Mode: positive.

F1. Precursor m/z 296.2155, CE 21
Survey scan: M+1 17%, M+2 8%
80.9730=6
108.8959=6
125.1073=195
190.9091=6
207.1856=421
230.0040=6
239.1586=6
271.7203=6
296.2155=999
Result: Ion formula probably C16H30N3S+. Retention time: 714 s.
Peaks: 125.1073 C7H13N2+ (C9H17NS lost); 207.1856 C13H23N2+ (C3H7NS lost); 296.2155 C16H30N3S+ (precursor)

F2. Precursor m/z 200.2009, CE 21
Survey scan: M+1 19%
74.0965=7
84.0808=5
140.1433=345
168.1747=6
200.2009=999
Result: Ion C12H26NO+, likely [M+H]+ of C12H25NO; structure open. Retention time: 714 s.
Peaks: 140.1433 C9H18N+ (C3H8O lost); 200.2009 C12H26NO+ (precursor)

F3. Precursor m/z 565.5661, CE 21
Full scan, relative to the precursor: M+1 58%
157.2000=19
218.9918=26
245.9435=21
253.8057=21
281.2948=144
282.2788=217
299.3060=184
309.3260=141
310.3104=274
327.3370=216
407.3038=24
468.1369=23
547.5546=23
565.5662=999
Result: Likely N-[2-(hexadecanoylamino)ethyl]octadecanamide, CCCCCCCCCCCCCCCCCC(=O)NCCNC(=O)CCCCCCCCCCCCCCC or a close isomer (C36H72N2O2, [M+H]+). Retention time: 714 s.
Peaks: 281.2948 C18H37N2+; 282.2788 C18H36NO+; 299.3060 C18H39N2O+; 309.3260 C20H41N2+; 310.3104 C20H40NO+; 327.3370 C20H43N2O+; 547.5546 C36H71N2O+ (H2O lost); 565.5662 C36H73N2O2+ (precursor)
Chance of each structure for C36H72N2O2 [M+H]+: N-[2-(hexadecanoylamino)ethyl]octadecanamide, CCCCCCCCCCCCCCCCCC(=O)NCCNC(=O)CCCCCCCCCCCCCCC: 0.72; not listed: 0.28

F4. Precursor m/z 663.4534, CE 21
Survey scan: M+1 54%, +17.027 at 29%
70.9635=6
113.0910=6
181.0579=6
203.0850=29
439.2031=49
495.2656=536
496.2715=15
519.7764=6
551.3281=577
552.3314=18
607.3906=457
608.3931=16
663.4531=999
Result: Likely Tris(2,4-di-tert-butylphenyl)phosphate, CC(C)(C)c1ccc(OP(=O)(Oc2ccc(C(C)(C)C)cc2C(C)(C)C)Oc2ccc(C(C)(C)C)cc2C(C)(C)C)c(C(C)(C)C)c1 (C42H63O4P, [M+H]+). Class: Organic phosphoric acids and derivatives. Retention time: 715 s.
Peaks: 203.0850 C16H11+; 439.2031 C26H32O4P+; 495.2656 C30H40O4P+ (C12H24 lost); 551.3281 C34H48O4P+ (C8H16 lost); 607.3906 C38H56O4P+ (C4H8 lost); 663.4531 C42H64O4P+ (precursor)
Chance of each structure for C42H63O4P [M+H]+: Tris(2,4-di-tert-butylphenyl)phosphate, CC(C)(C)c1ccc(OP(=O)(Oc2ccc(C(C)(C)C)cc2C(C)(C)C)Oc2ccc(C(C)(C)C)cc2C(C)(C)C)c(C(C)(C)C)c1: 0.81; not listed: 0.19

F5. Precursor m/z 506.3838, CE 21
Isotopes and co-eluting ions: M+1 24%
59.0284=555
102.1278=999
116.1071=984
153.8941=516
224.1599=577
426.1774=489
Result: Ion formula probably C30H52NO5+. A better scan would help confirm this. Much of the strong signal is not assigned to this ion. Retention time: 715 s.

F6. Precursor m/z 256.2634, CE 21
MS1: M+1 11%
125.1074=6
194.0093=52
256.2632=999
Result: Ion formula C16H34NO+; adduct and structure open. Possibly formed in the source. Retention time: 717 s.

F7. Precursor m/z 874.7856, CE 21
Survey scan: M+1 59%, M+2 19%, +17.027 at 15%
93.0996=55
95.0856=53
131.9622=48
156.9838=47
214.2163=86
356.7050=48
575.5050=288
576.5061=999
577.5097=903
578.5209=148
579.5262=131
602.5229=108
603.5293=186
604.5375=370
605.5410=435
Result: Ion formula C55H104NO6+; adduct and structure open. Retention time: 718 s.

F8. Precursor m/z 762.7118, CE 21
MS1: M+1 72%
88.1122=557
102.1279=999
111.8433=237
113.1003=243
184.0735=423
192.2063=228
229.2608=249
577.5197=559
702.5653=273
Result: Not annotated. Retention time: 718 s.

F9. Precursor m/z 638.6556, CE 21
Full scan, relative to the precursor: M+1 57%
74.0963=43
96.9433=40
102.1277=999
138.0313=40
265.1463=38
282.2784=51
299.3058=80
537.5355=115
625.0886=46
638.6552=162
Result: Ranked ion formulas (unconfirmed): C40H84N3O2+ (79% of fragment height). Retention time: 719 s.

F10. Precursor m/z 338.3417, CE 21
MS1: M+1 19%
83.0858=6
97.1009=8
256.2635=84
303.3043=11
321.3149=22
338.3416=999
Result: Ion C22H44NO+, likely [M+H]+ of C22H43NO; structure open. Retention time: 720 s.
Peaks: 83.0858 C6H11+; 97.1009 C7H13+; 256.2635 C16H34NO+ (C6H10 lost); 303.3043 C22H39+ (H2O + NH3 lost); 321.3149 C22H41O+ (NH3 lost); 338.3416 C22H44NO+ (precursor)
Chance of each structure for C22H43NO [M+H]+: N-cyclohexylhexadecanamide, CCCCCCCCCCCCCCCC(=O)NC1CCCCC1: 0.11; not listed: 0.89

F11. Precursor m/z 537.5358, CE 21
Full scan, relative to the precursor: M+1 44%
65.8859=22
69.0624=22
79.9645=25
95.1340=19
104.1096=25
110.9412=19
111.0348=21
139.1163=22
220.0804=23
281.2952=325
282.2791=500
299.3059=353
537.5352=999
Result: Likely N-[2-(hexadecanoylamino)ethyl]hexadecanamide, CCCCCCCCCCCCCCCC(=O)NCCNC(=O)CCCCCCCCCCCCCCC or a close isomer (C34H68N2O2, [M+H]+). Class: Fatty Acyls. Retention time: 720 s.
Peaks: 281.2952 C18H37N2+; 282.2791 C18H36NO+; 299.3059 C18H39N2O+; 537.5352 C34H69N2O2+ (precursor)
Chance of each structure for C34H68N2O2 [M+H]+: N-[2-(hexadecanoylamino)ethyl]hexadecanamide, CCCCCCCCCCCCCCCC(=O)NCCNC(=O)CCCCCCCCCCCCCCC: 0.71; 2-hexyl-N-[2-(2-hexyldecanoylamino)ethyl]decanamide, CCCCCCCCC(CCCCCC)C(=O)NCCNC(=O)C(CCCCCC)CCCCCCCC: 0.04; not listed: 0.25

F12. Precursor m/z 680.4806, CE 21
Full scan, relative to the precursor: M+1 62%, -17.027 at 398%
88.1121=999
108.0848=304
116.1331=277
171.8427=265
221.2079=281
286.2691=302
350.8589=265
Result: Ion formula C42H67NO4P+; adduct and structure open. This ion alone may not settle the call. Retention time: 720 s.

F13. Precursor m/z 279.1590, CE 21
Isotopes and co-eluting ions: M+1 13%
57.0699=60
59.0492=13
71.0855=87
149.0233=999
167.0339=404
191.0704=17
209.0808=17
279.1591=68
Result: [M+H]+ of C16H22O4; best candidate, uncertain: MEHP, CCCCC(CC)COC(=O)c1ccccc1C(=O)O. Class: Benzene and substituted derivatives. Retention time: 720 s.
Peaks: 57.0699 C4H9+; 71.0855 C5H11+; 149.0233 C8H5O3+ (C8H18O lost); 167.0339 C8H7O4+ (C8H16 lost); 279.1591 C16H23O4+ (precursor)
Chance of each structure for C16H22O4 [M+H]+: MEHP, CCCCC(CC)COC(=O)c1ccccc1C(=O)O: 0.67; Octyl hydrogen phthalate, CCCCCCCCOC(=O)c1ccccc1C(=O)O: 0.04; not listed: 0.29

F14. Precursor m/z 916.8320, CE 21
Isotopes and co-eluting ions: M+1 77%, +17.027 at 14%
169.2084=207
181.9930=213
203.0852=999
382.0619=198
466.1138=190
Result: Ion formula probably C58H110NO6+. Retention time: 721 s.
Peaks: 203.0852 C16H11+

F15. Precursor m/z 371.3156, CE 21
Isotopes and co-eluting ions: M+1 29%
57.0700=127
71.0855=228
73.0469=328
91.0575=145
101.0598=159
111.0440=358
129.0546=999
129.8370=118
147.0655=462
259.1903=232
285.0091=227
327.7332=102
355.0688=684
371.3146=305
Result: Likely Di(2-ethylhexyl) adipate, CCCCC(CC)COC(=O)CCCCC(=O)OCC(CC)CCCC (C22H42O4, [M+H]+). Class: Fatty Acyls. Retention time: 721 s.
Peaks: 57.0700 C4H9+ from *CCCC; 71.0855 C5H11+; 101.0598 C5H9O2+; 111.0440 C6H7O2+; 129.0546 C6H9O3+; 147.0655 C6H11O4+; 259.1903 C14H27O4+ from *OC(=O)CCCCC(=O)OCC(CC)CCCC; 371.3146 C22H43O4+ (precursor)
Chance of each structure for C22H42O4 [M+H]+: Di(2-ethylhexyl) adipate, CCCCC(CC)COC(=O)CCCCC(=O)OCC(CC)CCCC: 0.90; Dioctyl adipate, CCCCCCCCOC(=O)CCCCC(=O)OCCCCCCCC: 0.03; not listed: 0.07

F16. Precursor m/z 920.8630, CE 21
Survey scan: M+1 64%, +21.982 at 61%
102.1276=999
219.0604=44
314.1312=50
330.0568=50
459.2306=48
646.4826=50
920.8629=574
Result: Ion formula probably C58H114NO6+. Retention time: 721 s.

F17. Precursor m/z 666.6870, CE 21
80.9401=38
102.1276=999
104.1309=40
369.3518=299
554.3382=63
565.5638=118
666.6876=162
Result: Ranked ion formulas (unconfirmed): C42H88N3O2+ (39% of fragment height). The spectrum may be mixed. Retention time: 722 s.

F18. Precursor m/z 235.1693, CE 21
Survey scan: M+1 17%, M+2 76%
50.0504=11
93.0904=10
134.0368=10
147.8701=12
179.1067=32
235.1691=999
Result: Ion formula probably C15H23O2+. Retention time: 722 s.

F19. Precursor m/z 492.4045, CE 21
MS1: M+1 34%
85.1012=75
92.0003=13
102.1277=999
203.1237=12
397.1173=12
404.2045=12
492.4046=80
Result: [M+H]+ of C30H53NO4; best candidate, uncertain: CCCCCCNC(=O)CCC(C)C1CCC2C3C(O)CC4CC(O)CCC4(C)C3CC(O)C12C. Retention time: 722 s.
Peaks: 85.1012 C6H13+; 102.1277 C6H16N+; 492.4046 C30H54NO4+ (precursor)
Chance of each structure for C30H53NO4 [M+H]+: CCCCCCNC(=O)CCC(C)C1CCC2C3C(O)CC4CC(O)CCC4(C)C3CC(O)C12C: 0.51; CCCCCCNC(=O)CCC(C)C1CCC2C3C(O)C(O)C4CC(O)CCC4(C)C3CCC12C (in silico): 0.04; not listed: 0.45

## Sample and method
Organism: Homo sapiens; human cytomegalovirus
MS platform: Thermo Orbitrap Exploris 240
Method: positive mode, reversed phase C18
Dose: 100 ug/mL
Treatment: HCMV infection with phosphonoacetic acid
Time: 72 hours post infection
Strain: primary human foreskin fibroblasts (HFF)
Material: cultured primary fibroblast cells
Data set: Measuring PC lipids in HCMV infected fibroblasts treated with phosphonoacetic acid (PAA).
